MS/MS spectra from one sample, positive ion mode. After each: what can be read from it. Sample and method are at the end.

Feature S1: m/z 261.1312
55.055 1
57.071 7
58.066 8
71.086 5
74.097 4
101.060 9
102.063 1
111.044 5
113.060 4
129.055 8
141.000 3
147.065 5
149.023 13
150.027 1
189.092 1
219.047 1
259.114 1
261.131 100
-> Fragments with one fitting formula: 74.097 C4H12N+, 71.086 C5H11+, 58.066 C3H8N+, 57.071 C4H9+, 55.055 C4H7+. No formula scored well. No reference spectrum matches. RT 13.6 min.

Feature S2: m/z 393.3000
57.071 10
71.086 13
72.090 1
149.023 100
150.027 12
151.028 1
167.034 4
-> Ion formula C22H42NaO4+; adduct and structure open. RT 13.7 min.

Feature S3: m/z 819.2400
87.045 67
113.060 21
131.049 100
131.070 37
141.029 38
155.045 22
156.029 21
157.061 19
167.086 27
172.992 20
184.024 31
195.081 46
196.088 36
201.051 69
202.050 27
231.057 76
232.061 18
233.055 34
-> Fragments with one fitting formula: 157.061 C6H9N2O3+, 155.045 C6H7N2O3+, 141.029 C5H5N2O3+, 131.070 C6H11O3+, 113.060 C6H9O2+, 87.045 C4H7O2+. No formula scored well. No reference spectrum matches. RT 13.9 min.

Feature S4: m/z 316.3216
56.050 3
57.071 8 C4H9+
67.055 4 C5H7+
69.071 4 C5H9+
71.086 7 C5H11+
81.070 5 C6H9+
83.086 4 C6H11+
85.102 4 C6H13+
88.076 9
93.070 3 C7H9+
95.086 4 C7H11+
106.087 18
266.284 7
278.285 6
296.295 21
297.299 7
298.310 6
316.321 100 C19H42NO2+ precursor
-> Ion formula C19H42NO2+; adduct and structure open. RT 13.8 min.

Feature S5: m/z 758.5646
86.097 1
87.044 2
89.060 20 C4H9O2+
120.081 1
133.086 7 C6H13O3+
236.149 4
283.263 100 C18H35O2+
284.267 19
285.269 1
-> Likely CCCCCCCCCCCCCCCC(=O)OCCOCCOCCOCCOCCOCCOCCOCCOCCOCCOCCO or a close isomer (C38H76O13, [M+NH4]+). Class: Fatty Acyls. RT 13.6 min.
Structure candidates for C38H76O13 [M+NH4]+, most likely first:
  CCCCCCCCCCCCCCCC(=O)OCCOCCOCCOCCOCCOCCOCCOCCOCCOCCOCCO 72%
  not listed 28%

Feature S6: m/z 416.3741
57.034 2
57.071 6 C4H9+
70.066 1
71.086 5 C5H11+
74.097 6
85.102 3
89.060 16
107.086 2
115.087 5
119.086 100 C9H11+
120.089 9
125.000 11
129.055 2
133.086 4
135.081 6 C9H11O+
147.066 1
169.026 2
267.123 2
-> C24H50NO4+; most likely C24H46O4 as [M+NH4]+. No structure assigned. This scan alone may not settle the call. RT 13.9 min.

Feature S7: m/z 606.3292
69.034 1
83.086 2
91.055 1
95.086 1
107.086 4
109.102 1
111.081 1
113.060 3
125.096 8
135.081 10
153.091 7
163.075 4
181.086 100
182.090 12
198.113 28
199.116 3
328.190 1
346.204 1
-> Fragments with one fitting formula: 135.081 C9H11O+, 125.096 C8H13O+. No formula scored well. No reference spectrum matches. RT 13.8 min.

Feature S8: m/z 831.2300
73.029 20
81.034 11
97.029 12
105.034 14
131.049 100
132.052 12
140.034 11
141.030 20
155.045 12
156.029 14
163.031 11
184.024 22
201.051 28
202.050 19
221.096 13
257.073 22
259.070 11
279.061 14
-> Fragments with one fitting formula: 155.045 C6H7N2O3+, 141.030 C5H5N2O3+, 140.034 C6H6NO3+, 97.029 C5H5O2+, 81.034 C5H5O+, 73.029 C3H5O2+. No formula scored well. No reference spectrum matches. RT 13.6 min.

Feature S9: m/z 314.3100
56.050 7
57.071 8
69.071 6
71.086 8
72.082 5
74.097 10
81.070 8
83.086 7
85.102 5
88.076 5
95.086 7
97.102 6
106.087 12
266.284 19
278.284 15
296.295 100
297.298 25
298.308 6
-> Fragments with one fitting formula: 106.087 C4H12NO2+, 97.102 C7H13+, 95.086 C7H11+, 85.102 C6H13+, 83.086 C6H11+, 81.070 C6H9+, 74.097 C4H12N+, 72.082 C4H10N+, 71.086 C5H11+, 69.071 C5H9+, 57.071 C4H9+, 56.050 C3H6N+. No formula scored well. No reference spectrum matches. RT 13.8 min.

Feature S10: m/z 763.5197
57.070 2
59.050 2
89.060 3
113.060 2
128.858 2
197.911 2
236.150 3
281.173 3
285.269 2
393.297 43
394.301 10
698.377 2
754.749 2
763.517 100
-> Ion formula C38H76NaO13+; adduct and structure open. Another ion of the same compound would help confirm this. RT 13.7 min.

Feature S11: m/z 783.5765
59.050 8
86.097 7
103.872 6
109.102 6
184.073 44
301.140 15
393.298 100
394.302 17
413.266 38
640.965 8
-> Fragments with one fitting formula: 109.102 C8H13+, 86.097 C5H12N+. No formula scored well. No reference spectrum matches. RT 13.8 min.

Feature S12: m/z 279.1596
57.071 7 C4H9+
71.086 3
87.045 2
95.086 1
98.985 25
116.995 2
149.023 100 C8H5O3+ loss of C8H18O
150.027 10
167.034 2
235.170 5 C15H23O2+ loss of CO2
-> C16H23O4+; most likely C16H22O4 as [M+H]+. No structure assigned. Class: Benzene and substituted derivatives. RT 13.7 min.
Structure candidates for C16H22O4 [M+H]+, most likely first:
  Dibutyl phthalate, CCCCOC(=O)c1ccccc1C(=O)OCCCC 30%
  Diisobutyl phthalate, CC(C)COC(=O)c1ccccc1C(=O)OCC(C)C 7%
  not listed 63%

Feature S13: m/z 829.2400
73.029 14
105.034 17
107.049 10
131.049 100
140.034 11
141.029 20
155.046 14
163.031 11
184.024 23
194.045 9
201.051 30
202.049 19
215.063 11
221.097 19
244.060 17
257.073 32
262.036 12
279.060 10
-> Fragments with one fitting formula: 155.046 C6H7N2O3+, 140.034 C6H6NO3+, 107.049 C7H7O+, 73.029 C3H5O2+. No formula scored well. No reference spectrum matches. RT 13.6 min.

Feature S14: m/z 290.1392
57.071 4 C4H9+
74.097 4 C4H12N+
105.070 2
106.087 2
124.087 15
125.071 14
135.026 7
153.037 6
164.071 14 C9H10NO2+ loss of C7H10O2
165.113 2
166.097 12
167.081 7
192.102 55 C11H14NO2+ loss of C5H6O2
193.105 5
262.107 21 C14H16NO4+ loss of C2H4
263.110 2
288.290 8
290.138 100 C16H20NO4+ precursor
-> Ion formula probably C16H20NO4+. RT 13.9 min.

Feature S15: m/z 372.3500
55.055 3
57.071 19 C4H9+
58.074 1
71.086 29 C5H11+
72.090 2
83.050 4 C5H7O+
88.076 5 C4H10NO+
89.060 2
101.060 50 C5H9O2+
102.064 3
106.087 10 C4H12NO2+
111.044 47 C6H7O2+
112.048 3
129.055 100 C6H9O3+
130.058 7
147.065 92
148.069 7
311.295 2
-> Ion formula probably C22H46NO3+. RT 13.8 min.

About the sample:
Organism or sample type: Theonella swinhoei
MS platform: Q Exactive
Strain: yellow chemotype
Material: whole sponge
Title: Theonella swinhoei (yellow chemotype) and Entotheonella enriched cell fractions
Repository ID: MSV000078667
